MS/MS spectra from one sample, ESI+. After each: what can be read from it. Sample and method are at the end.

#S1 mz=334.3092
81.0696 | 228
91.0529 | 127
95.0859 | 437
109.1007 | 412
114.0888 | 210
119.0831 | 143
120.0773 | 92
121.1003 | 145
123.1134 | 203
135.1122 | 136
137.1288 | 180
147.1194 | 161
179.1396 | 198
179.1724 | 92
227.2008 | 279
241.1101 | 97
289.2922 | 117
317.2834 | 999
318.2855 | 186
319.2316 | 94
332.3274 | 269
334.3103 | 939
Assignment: Tentative composition C22H40NO+. (p = 0.80). Retention 726 s.
Peak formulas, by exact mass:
  81.0696: C6H9+
  95.0859: C7H11+
  109.1007: C8H13+
  121.1003: C9H13+
  317.2834: C22H37O+
  334.3103: precursor

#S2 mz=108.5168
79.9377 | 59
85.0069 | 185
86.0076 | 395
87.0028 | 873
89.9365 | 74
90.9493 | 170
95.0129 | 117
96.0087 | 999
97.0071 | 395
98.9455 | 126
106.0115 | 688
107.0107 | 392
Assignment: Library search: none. Formula: undetermined. Retention 762 s.

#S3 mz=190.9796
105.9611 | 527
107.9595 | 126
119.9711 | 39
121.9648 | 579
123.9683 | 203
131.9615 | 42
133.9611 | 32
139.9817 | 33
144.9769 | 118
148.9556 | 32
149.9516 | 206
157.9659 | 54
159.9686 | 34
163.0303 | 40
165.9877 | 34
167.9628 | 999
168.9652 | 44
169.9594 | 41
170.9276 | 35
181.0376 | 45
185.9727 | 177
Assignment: Reads as inorganic or metal-containing ion. (p = 0.80). Retention 766 s.

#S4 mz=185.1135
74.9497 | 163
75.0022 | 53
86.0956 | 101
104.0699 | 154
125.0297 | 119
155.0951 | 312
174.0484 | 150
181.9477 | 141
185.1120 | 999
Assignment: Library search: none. Formula: undetermined. Retention 750 s.

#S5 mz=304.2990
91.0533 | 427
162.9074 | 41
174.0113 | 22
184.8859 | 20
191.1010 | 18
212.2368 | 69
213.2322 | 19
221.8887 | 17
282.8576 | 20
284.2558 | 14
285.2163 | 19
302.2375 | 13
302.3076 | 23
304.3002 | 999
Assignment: Composition C21H38N+; not identified further. A better scan would help confirm this. (p = 0.98). Retention 736 s.
Peak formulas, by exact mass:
  91.0533: C7H7+
  212.2368: C14H30N+
  304.3002: precursor

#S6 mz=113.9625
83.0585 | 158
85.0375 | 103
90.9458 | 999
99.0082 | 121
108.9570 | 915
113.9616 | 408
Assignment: Probably not a sample metabolite as such: iron adduct ion, FeC2H4NO+. A better scan would help confirm this. (p = 0.84). Retention 756 s.

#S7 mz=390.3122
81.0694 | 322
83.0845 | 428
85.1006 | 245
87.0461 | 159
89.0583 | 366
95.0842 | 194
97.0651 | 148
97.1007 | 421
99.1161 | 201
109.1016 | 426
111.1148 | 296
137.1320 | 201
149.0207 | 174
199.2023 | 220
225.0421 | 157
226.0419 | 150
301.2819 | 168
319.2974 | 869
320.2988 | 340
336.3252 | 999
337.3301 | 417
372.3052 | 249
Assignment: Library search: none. Formula: undetermined. By mass alone: 137.1320 C10H17+, 109.1016 C8H13+, 99.1161 C7H15+, 97.1007 C7H13+, 97.0651 C6H9O+, 85.1006 C6H13+, 83.0845 C6H11+, 81.0694 C6H9+. Retention 714 s.

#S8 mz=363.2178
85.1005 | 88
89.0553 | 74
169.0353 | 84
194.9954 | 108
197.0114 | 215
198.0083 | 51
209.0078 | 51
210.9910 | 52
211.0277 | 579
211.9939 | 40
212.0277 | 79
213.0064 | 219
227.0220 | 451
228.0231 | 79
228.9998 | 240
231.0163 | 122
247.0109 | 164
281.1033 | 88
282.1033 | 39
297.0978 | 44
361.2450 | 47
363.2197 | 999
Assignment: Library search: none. Formula: undetermined. By mass alone: 85.1005 C6H13+. Retention 723 s.

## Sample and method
Mass spectrometer: maXis
Run type: blank
Title: AMG 500 09202016
Accession: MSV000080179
